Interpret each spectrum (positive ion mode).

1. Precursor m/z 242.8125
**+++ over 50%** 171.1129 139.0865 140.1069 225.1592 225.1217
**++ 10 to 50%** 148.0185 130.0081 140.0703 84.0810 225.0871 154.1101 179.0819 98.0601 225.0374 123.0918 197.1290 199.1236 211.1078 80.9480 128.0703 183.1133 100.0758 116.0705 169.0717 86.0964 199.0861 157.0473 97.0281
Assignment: Unknown. Elutes at 0.7 min.

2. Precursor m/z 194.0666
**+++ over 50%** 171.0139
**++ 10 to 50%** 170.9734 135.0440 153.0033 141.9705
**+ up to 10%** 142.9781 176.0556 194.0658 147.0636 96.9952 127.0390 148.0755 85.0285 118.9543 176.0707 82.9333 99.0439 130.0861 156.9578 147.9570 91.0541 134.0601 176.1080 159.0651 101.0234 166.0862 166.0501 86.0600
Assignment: Best ion formula, uncertain: C7H8N5O2+. May be an in-source fragment. Much of the strong signal is not assigned to this ion. Elutes at 0.9 min.

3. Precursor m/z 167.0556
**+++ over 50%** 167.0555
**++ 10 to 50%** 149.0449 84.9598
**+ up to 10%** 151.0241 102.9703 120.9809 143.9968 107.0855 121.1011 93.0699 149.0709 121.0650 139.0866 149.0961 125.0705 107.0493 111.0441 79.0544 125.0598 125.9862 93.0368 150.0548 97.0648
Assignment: Mass differences fit H2O to 149.0449. Elutes at 1.1 min.

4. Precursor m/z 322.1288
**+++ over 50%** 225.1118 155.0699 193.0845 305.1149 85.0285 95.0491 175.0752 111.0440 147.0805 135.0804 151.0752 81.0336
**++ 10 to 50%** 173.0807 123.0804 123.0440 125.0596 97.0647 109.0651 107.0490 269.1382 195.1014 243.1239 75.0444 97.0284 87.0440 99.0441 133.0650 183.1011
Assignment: Small ions: 155.0699 C8H11O3+, 135.0804 C9H11O+, 125.0596 C7H9O2+, 123.0440 C7H7O2+, 111.0440 C6H7O2+, 109.0651 C7H9O+, 107.0490 C7H7O+, 99.0441 C5H7O2+, 97.0647 C6H9O+, 97.0284 C5H5O2+, 95.0491 C6H7O+, 87.0440 C4H7O2+, 85.0285 C4H5O2+, 81.0336 C5H5O+, 75.0444 C3H7O2+. Elutes at 1.4 min.

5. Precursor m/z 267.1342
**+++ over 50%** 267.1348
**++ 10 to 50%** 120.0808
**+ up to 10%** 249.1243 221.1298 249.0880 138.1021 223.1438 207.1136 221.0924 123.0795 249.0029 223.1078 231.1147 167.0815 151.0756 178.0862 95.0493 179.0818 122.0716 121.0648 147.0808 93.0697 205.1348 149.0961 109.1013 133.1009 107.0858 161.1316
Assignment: Likely formula C13H18N2O4 ([M+H]+, ion C13H19N2O4+). (p = 0.85). Elutes at 1.5 min.
Peaks: m/z 267.1348 C13H19N2O4+ precursor; m/z 249.1243 C13H17N2O3+ loss of H2O; m/z 223.1438 C12H19N2O2+ loss of CO2; m/z 223.1078 C11H15N2O3+ loss of C2H4O; m/z 221.0924 C11H13N2O3+ loss of C2H6O; m/z 207.1136 C11H15N2O2+ loss of C2H4O2; m/z 179.0818 C9H11N2O2+ loss of C4H8O2; m/z 178.0862 C10H12NO2+ loss of C3H7NO2; m/z 167.0815 C8H11N2O2+; m/z 161.1316 C12H17+; m/z 151.0756 C9H11O2+; m/z 149.0961 C10H13O+; m/z 147.0808 C10H11O+; m/z 122.0716 C8H10O+•; m/z 121.0648 C8H9O+; m/z 120.0808 C8H10N+; m/z 109.1013 C8H13+; m/z 107.0858 C8H11+; m/z 95.0493 C6H7O+; m/z 93.0697 C7H9+

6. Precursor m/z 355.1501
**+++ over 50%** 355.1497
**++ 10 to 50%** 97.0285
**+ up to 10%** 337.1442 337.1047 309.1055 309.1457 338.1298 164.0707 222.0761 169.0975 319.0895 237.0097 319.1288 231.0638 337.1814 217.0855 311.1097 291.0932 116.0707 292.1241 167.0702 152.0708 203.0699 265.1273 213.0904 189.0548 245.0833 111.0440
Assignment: Mass differences fit 2 H2O to 319.1288, C8H13NO5 to 152.0708. Small ions: 169.0975 C8H13N2O2+, 152.0708 C8H10NO2+, 116.0707 C5H10NO2+, 111.0440 C6H7O2+, 97.0285 C5H5O2+. Elutes at 1.7 min.

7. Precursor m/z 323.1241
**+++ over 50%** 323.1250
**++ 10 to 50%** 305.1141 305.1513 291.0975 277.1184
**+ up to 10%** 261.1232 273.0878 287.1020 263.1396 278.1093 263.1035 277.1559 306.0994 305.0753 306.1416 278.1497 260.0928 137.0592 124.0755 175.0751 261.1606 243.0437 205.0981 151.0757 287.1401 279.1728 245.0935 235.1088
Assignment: Likely formula C15H18N2O6 ([M+H]+, ion C15H19N2O6+). (p = 0.81). Elutes at 2.3 min.
Peaks: m/z 323.1250 C15H19N2O6+ precursor; m/z 305.1141 C15H17N2O5+ loss of H2O; m/z 291.0975 C14H15N2O5+ loss of CH4O; m/z 287.1020 C15H15N2O4+ loss of 2 H2O; m/z 277.1184 C14H17N2O4+ loss of CH2O2; m/z 273.0878 C14H13N2O4+ loss of CH6O2; m/z 263.1035 C13H15N2O4+ loss of C2H4O2; m/z 261.1232 C14H17N2O3+ loss of CH2O3; m/z 175.0751 C11H11O2+; m/z 151.0757 C9H11O2+; m/z 137.0592 C8H9O2+; m/z 124.0755 C7H10NO+

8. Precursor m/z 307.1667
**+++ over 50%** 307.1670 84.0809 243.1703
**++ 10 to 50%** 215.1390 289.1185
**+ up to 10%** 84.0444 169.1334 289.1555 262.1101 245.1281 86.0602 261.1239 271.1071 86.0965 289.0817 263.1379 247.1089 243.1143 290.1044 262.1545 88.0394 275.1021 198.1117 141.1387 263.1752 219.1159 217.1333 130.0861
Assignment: Small ions: 169.1334 C9H17N2O+, 86.0965 C5H12N+, 86.0602 C4H8NO+, 84.0809 C5H10N+, 84.0444 C4H6NO+. Often a marker: 84.0809 (lysine or pipecolate immonium), 84.0444 (glutamate or glutamine fragment); isomers are possible. Elutes at 2.8 min.

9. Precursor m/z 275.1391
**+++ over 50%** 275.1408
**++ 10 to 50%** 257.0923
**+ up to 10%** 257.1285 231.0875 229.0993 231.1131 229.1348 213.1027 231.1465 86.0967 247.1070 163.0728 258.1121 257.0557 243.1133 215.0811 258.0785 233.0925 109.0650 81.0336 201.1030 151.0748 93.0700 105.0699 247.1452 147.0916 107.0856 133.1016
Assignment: Mass differences fit NH3 to 258.1121, H2O to 257.1285, C2H4 to 247.1070, CH4O to 243.1133. Small ions: 147.0916 C9H11N2+, 109.0650 C7H9O+, 107.0856 C8H11+, 105.0699 C8H9+, 93.0700 C7H9+, 86.0967 C5H12N+, 81.0336 C5H5O+. Elutes at 3.3 min.

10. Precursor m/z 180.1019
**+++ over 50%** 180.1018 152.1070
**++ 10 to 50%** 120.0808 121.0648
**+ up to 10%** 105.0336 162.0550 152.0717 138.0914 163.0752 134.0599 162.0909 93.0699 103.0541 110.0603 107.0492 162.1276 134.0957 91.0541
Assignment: Tentatively fusaric acid, CCCCc1ccc(C(=O)O)nc1 (C10H13NO2, [M+H]+). Likely class: Pyridines and derivatives. (p = 0.62). Elutes at 3.3 min.
Peaks: m/z 180.1018 C10H14NO2+ precursor; m/z 152.1070 C9H14NO+ loss of CO; m/z 121.0648 C8H9O+ loss of C2H5NO; m/z 120.0808 C8H10N+ loss of C2H4O2; m/z 105.0336 C7H5O+ loss of C3H9NO
Chance of each structure for C10H13NO2 [M+H]+: fusaric acid, CCCCc1ccc(C(=O)O)nc1: 62%; other: 38%

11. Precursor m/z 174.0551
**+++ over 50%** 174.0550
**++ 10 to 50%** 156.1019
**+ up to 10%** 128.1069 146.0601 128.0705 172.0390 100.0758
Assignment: The ion is C10H8NO2+. A better scan would help confirm this. Elutes at 3.5 min.

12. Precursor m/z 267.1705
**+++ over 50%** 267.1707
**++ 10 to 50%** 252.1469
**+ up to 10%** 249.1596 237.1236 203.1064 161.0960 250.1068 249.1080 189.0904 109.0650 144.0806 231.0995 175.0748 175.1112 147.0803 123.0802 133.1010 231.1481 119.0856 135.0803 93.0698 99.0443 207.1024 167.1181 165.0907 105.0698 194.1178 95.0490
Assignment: Best ion formula, uncertain: C14H23N2O3+. The call may need more than this one scan. (p = 0.62). Elutes at 3.8 min.
Peaks: m/z 267.1707 C14H23N2O3+ precursor; m/z 252.1469 C13H20N2O3+•; m/z 249.1596 C14H21N2O2+ loss of H2O; m/z 237.1236 C12H17N2O3+ loss of C2H6; m/z 231.1481 C14H19N2O+ loss of 2 H2O; m/z 207.1024 C12H15O3+ loss of C2H8N2; m/z 203.1064 C13H15O2+ loss of CH8N2O; m/z 194.1178 C11H16NO2+ loss of C3H7NO; m/z 189.0904 C12H13O2+ loss of C2H10N2O; m/z 175.1112 C12H15O+ loss of C2H8N2O2; m/z 175.0748 C11H11O2+ loss of C3H12N2O; m/z 167.1181 C9H15N2O+; m/z 165.0907 C10H13O2+; m/z 161.0960 C11H13O+; m/z 147.0803 C10H11O+; m/z 144.0806 C10H10N+; m/z 135.0803 C9H11O+; m/z 119.0856 C9H11+; m/z 109.0650 C7H9O+; m/z 105.0698 C8H9+; m/z 99.0443 C5H7O2+; m/z 95.0490 C6H7O+; m/z 93.0698 C7H9+

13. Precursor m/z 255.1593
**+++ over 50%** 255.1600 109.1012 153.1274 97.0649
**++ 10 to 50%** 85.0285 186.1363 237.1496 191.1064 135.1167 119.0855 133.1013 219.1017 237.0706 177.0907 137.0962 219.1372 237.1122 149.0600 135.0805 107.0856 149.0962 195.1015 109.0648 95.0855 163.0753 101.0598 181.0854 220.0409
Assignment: Likely formula C14H22O4 ([M+H]+, ion C14H23O4+). (p = 0.82). Elutes at 4.0 min.
Peaks: m/z 255.1600 C14H23O4+ precursor; m/z 219.1372 C14H19O2+ loss of 2 H2O; m/z 195.1015 C11H15O3+ loss of C3H8O; m/z 191.1064 C12H15O2+ loss of C2H8O2; m/z 181.0854 C10H13O3+ loss of C4H10O; m/z 177.0907 C11H13O2+ loss of C3H10O2; m/z 153.1274 C10H17O+; m/z 149.0962 C10H13O+; m/z 137.0962 C9H13O+; m/z 135.1167 C10H15+; m/z 135.0805 C9H11O+; m/z 119.0855 C9H11+; m/z 109.1012 C8H13+; m/z 109.0648 C7H9O+; m/z 107.0856 C8H11+; m/z 101.0598 C5H9O2+; m/z 97.0649 C6H9O+; m/z 95.0855 C7H11+; m/z 85.0285 C4H5O2+

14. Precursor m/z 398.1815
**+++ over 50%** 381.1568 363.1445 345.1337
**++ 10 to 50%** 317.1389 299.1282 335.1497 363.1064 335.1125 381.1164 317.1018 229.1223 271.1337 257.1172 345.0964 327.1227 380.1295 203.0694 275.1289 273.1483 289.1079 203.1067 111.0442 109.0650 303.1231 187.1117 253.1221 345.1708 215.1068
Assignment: Likely formula C19H24O8 ([M+NH4]+, ion C19H28NO8+). (p = 0.95). Elutes at 4.0 min.
Peaks: m/z 363.1445 C19H23O7+ loss of H2O + NH3; m/z 345.1337 C19H21O6+ loss of 2 H2O + NH3; m/z 335.1497 C18H23O6+ loss of CH5NO2; m/z 335.1125 C17H19O7+ loss of C2H9NO; m/z 327.1227 C19H19O5+ loss of H9NO3; m/z 317.1389 C18H21O5+ loss of CH7NO3; m/z 317.1018 C17H17O6+ loss of C2H11NO2; m/z 303.1231 C17H19O5+ loss of C2H9NO3; m/z 299.1282 C18H19O4+ loss of CH9NO4; m/z 289.1079 C16H17O5+; m/z 273.1483 C17H21O3+; m/z 271.1337 C17H19O3+; m/z 257.1172 C16H17O3+; m/z 253.1221 C17H17O2+; m/z 229.1223 C15H17O2+; m/z 215.1068 C14H15O2+; m/z 203.1067 C13H15O2+; m/z 203.0694 C12H11O3+; m/z 187.1117 C13H15O+; m/z 111.0442 C6H7O2+; m/z 109.0650 C7H9O+

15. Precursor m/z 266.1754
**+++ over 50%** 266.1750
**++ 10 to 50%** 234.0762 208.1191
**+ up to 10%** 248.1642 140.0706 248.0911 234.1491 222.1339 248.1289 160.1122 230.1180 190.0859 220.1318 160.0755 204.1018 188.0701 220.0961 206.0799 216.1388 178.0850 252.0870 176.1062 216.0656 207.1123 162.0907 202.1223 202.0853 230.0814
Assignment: Likely formula C15H23NO3 ([M+H]+, ion C15H24NO3+). Elutes at 4.0 min.

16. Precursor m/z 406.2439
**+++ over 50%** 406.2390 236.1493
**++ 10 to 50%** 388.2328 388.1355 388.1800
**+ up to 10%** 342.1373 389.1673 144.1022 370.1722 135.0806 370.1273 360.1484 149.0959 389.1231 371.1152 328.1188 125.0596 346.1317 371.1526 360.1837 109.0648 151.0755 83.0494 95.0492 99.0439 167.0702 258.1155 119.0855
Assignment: Mass differences fit H2O to 388.2328. Candidate ion formulas, none certain: C19H36NO8+ 0.81. Top candidate: [M+H]+ of C19H35NO8. Assuming C19H36NO8+: peaks explained: 388.2328 C19H34NO7+, 236.1493 C10H22NO5+, 167.0702 C9H11O3+, 151.0755 C9H11O2+, 149.0959 C10H13O+, 144.1022 C7H14NO2+, 135.0806 C9H11O+, 125.0596 C7H9O2+, 119.0855 C9H11+, 109.0648 C7H9O+, 99.0439 C5H7O2+, 95.0492 C6H7O+, 83.0494 C5H7O+. Elutes at 4.5 min.

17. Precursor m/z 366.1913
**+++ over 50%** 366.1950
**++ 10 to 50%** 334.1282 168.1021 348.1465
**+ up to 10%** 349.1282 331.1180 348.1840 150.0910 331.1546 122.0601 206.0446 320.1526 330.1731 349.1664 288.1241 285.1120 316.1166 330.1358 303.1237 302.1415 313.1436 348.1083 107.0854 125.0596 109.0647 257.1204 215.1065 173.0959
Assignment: Mass differences fit H2O + NH3 to 331.1546. Small ions: 168.1021 C9H14NO2+, 150.0910 C9H12NO+, 125.0596 C7H9O2+, 122.0601 C7H8NO+, 109.0647 C7H9O+, 107.0854 C8H11+. Elutes at 4.5 min.

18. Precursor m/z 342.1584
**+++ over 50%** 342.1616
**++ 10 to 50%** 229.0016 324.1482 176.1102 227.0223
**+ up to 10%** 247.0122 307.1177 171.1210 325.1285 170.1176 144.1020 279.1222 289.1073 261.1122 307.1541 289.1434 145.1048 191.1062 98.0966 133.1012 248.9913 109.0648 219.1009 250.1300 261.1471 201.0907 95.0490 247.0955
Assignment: Mass differences fit H2O to 324.1482. Small ions: 170.1176 C9H16NO2+, 144.1020 C7H14NO2+. Elutes at 4.7 min.

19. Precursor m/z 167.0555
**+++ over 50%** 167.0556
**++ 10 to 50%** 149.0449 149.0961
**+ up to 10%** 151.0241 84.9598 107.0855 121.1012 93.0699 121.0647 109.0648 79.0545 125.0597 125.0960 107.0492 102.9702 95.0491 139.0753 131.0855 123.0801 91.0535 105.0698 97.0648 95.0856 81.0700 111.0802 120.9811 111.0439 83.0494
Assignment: Best ion formula, uncertain: C5H11O6+. The call may need more than this one scan. Elutes at 4.8 min.

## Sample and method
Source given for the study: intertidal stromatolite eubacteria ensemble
Mass spectrometer: Q Exactive
Setting: stromatolite barrage pool
Site: S6
Method: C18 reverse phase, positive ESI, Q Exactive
Extract: methanol (100%)
Material: pool water (dissolved organic matter)
Dataset: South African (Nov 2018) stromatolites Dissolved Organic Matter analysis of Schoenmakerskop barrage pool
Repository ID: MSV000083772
